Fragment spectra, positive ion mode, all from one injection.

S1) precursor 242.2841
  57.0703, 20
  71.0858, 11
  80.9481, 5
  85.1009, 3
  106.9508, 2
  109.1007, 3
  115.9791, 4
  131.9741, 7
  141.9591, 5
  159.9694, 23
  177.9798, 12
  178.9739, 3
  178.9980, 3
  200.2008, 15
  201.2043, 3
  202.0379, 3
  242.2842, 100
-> Ion formula C16H36N+; adduct and structure open. tR 352 s.

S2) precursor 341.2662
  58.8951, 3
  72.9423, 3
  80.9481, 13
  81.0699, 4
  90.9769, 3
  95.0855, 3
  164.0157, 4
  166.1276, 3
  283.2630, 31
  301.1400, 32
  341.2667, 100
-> Ion formula C18H38NaO4+; adduct and structure open. This ion alone may not settle the call. tR 400 s.

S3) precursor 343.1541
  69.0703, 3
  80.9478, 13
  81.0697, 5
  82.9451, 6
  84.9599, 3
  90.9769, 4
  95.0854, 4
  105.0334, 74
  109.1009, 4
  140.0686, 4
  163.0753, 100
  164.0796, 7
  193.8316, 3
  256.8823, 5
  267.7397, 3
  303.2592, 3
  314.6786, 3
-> [M+H]+ of C20H22O5; best candidate, uncertain: Di(propylene glycol) dibenzoate, CC(COCC(C)OC(=O)c1ccccc1)OC(=O)c1ccccc1. Class: Benzene and substituted derivatives. Estimated probability 0.59. tR 390 s.
Annotated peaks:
81.0697: C6H9+
105.0334: C7H5O+
109.1009: C8H13+
163.0753: C10H11O2+
Structure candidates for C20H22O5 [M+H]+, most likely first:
Di(propylene glycol) dibenzoate, CC(COCC(C)OC(=O)c1ccccc1)OC(=O)c1ccccc1, p=0.59
2-(2-benzoyloxypropoxy)propyl benzoate, CC(COC(=O)c1ccccc1)OCC(C)OC(=O)c1ccccc1, p=0.11
3-(3-benzoyloxypropoxy)propyl benzoate, O=C(OCCCOCCCOC(=O)c1ccccc1)c1ccccc1, p=0.10
2-(1-benzoyloxypropan-2-yloxy)propyl benzoate, CC(COC(=O)c1ccccc1)OC(C)COC(=O)c1ccccc1, p=0.09
not listed, p=0.11

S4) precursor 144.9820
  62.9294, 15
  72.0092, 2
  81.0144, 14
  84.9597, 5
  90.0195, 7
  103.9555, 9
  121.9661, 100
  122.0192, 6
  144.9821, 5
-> Likely inorganic or metal-containing ion. Estimated probability 0.80. tR 382 s.

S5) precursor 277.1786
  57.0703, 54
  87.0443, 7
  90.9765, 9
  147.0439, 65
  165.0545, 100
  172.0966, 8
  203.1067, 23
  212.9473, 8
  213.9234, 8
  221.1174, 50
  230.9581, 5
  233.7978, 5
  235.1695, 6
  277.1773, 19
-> [M+H]+ of C17H24O3, probably 3,5-Di-tert-butyl-4-hydroxycinnamic acid, (E)-, CC(C)(C)c1cc(C=CC(=O)O)cc(C(C)(C)C)c1O. Class: Cinnamic acids and derivatives. Estimated probability 0.70. tR 358 s.
Annotated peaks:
57.0703: C4H9+ (*C(C)(C)C)
87.0443: C4H7O2+
147.0439: C9H7O2+ coumaroyl acylium
165.0545: C9H9O3+
203.1067: C13H15O2+
221.1174: C13H17O3+ (*c1cc(C=CC(=O)O)cc(C(C)(C)C)c1O)
235.1695: C15H23O2+
277.1773: C17H25O3+ (precursor)
Structure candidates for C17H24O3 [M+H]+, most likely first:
3,5-Di-tert-butyl-4-hydroxycinnamic acid, (E)-, CC(C)(C)c1cc(C=CC(=O)O)cc(C(C)(C)C)c1O, p=0.70
6,8-ditert-butyl-2-hydroxy-2,3-dihydrochromen-4-one, CC(C)(C)c1cc2c(c(C(C)(C)C)c1)OC(O)CC2=O, p=0.04
not listed, p=0.26

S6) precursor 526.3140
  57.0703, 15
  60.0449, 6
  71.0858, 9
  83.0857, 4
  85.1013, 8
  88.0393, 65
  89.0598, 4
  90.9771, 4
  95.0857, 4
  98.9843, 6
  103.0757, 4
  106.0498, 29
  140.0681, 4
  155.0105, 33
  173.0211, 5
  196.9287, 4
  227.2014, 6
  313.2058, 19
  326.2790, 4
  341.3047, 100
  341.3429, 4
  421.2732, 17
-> A weak lead: LPS 18:0, C24H48NO9P, [M+H]+. Estimated probability 0.67. tR 403 s.
Annotated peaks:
57.0703: C4H9+
60.0449: C2H6NO+
71.0858: C5H11+
83.0857: C6H11+
85.1013: C6H13+
88.0393: C3H6NO2+
95.0857: C7H11+
98.9843: H4O4P+
106.0498: C3H8NO3+
155.0105: C3H8O5P+
173.0211: C3H10O6P+
227.2014: C14H27O2+
341.3047: C21H41O3+
421.2732: C21H42O6P+

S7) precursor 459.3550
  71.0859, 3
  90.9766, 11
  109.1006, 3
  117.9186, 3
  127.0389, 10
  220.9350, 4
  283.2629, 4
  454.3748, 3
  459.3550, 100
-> Low-mass fragments fit 127.0389 C6H7O3+, 109.1006 C8H13+, 71.0859 C5H11+. tR 380 s.

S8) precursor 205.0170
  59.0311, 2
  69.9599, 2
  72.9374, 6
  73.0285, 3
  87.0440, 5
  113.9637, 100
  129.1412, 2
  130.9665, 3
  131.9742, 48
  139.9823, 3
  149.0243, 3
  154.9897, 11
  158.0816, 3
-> Likely inorganic or metal-containing ion. Estimated probability 0.80. tR 369 s.

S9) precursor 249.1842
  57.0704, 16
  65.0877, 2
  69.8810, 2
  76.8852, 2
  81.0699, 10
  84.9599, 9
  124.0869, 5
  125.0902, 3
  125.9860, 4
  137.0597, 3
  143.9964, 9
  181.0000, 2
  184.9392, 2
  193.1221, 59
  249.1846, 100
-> [M+H]+ of C16H24O2; best candidate, uncertain: 3',5'-Bis(tert-butyl)-4'-hydroxyacetophenone, CC(=O)c1cc(C(C)(C)C)c(O)c(C(C)(C)C)c1. Estimated probability 0.60. tR 376 s.
Annotated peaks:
57.0704: C4H9+
81.0699: C6H9+
137.0597: C8H9O2+
193.1221: C12H17O2+
249.1846: C16H25O2+ (precursor)
Structure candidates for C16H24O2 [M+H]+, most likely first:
3',5'-Bis(tert-butyl)-4'-hydroxyacetophenone, CC(=O)c1cc(C(C)(C)C)c(O)c(C(C)(C)C)c1, p=0.60
not listed, p=0.40

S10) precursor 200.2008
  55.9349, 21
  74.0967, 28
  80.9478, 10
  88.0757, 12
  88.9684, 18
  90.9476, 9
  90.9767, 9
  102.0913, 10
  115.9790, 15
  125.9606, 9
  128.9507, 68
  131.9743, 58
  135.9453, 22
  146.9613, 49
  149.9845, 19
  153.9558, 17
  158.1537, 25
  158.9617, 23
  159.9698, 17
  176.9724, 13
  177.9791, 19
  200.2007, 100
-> Tentative composition C12H26NO+. The call may need more than this one scan. Some main peaks are unassigned, so the spectrum may be mixed. tR 353 s.

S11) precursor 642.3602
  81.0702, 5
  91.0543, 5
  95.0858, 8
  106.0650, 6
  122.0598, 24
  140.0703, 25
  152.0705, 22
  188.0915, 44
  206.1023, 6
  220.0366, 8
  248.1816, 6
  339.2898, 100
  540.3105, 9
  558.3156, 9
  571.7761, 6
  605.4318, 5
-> Low-mass fragments fit 152.0705 C8H10NO2+, 106.0650 C7H8N+, 95.0858 C7H11+, 81.0702 C6H9+. tR 368 s.

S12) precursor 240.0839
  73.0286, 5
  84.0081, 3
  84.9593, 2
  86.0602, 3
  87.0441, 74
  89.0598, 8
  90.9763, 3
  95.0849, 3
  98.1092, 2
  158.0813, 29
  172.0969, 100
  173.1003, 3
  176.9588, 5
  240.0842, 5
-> Ranked ion formulas (unconfirmed): C9H15NNaO5+ (score 0.21, explains 80%). Low-mass fragments fit 172.0969 C8H14NO3+, 158.0813 C7H12NO3+, 89.0598 C4H9O2+, 87.0441 C4H7O2+. tR 390 s.

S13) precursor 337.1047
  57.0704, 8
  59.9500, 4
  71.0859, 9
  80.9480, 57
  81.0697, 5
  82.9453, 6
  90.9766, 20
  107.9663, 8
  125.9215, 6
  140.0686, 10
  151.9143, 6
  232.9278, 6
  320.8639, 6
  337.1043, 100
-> Low-mass fragments fit 81.0697 C6H9+, 71.0859 C5H11+, 57.0704 C4H9+. tR 391 s.

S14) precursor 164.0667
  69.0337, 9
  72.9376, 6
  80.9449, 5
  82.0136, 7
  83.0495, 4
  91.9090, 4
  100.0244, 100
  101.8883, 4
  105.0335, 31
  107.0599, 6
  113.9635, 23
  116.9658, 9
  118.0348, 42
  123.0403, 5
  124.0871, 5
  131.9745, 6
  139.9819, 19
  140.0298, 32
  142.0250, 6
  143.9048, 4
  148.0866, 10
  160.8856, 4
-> Low-mass fragments fit 69.0337 C4H5O+. tR 377 s.

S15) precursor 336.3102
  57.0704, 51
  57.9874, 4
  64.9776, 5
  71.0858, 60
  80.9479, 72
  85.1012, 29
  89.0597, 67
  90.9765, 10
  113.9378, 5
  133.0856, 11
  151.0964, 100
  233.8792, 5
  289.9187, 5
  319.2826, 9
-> Likely Triethylene Glycol Monododecyl Ether, CCCCCCCCCCCCOCCOCCOCCO or a close isomer (C18H38O4, [M+NH4]+). Class: Organooxygen compounds. Estimated probability 0.75. tR 398 s.
Annotated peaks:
57.0704: C4H9+
71.0858: C5H11+
85.1012: C6H13+
151.0964: C6H15O4+
Structure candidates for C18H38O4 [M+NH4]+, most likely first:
Triethylene Glycol Monododecyl Ether, CCCCCCCCCCCCOCCOCCOCCO, p=0.75
2-[2-[2-(10-methylundecoxy)ethoxy]ethoxy]ethanol, CC(C)CCCCCCCCCOCCOCCOCCO, p=0.03
not listed, p=0.22

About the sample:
Organism listed for the study: Homo sapiens
MS platform: Q Exactive
Preparation in this study: Thermo Q Exactive, C18 reversed-phase UHPLC, positive polarity data-dependent LC-MS/MS.
Study design: Commercial baby formula products were profiled by untargeted LC-MS/MS as part of a food metabolomics project. The design is a small set of different formula products plus a solvent blank, without replicates.
Material: baby formula
Product: Abbott Pro Sensitive
Method: C18 RP-UHPLC, positive mode, Q Exactive
Dataset: FOOD Project - Baby Formula
MassIVE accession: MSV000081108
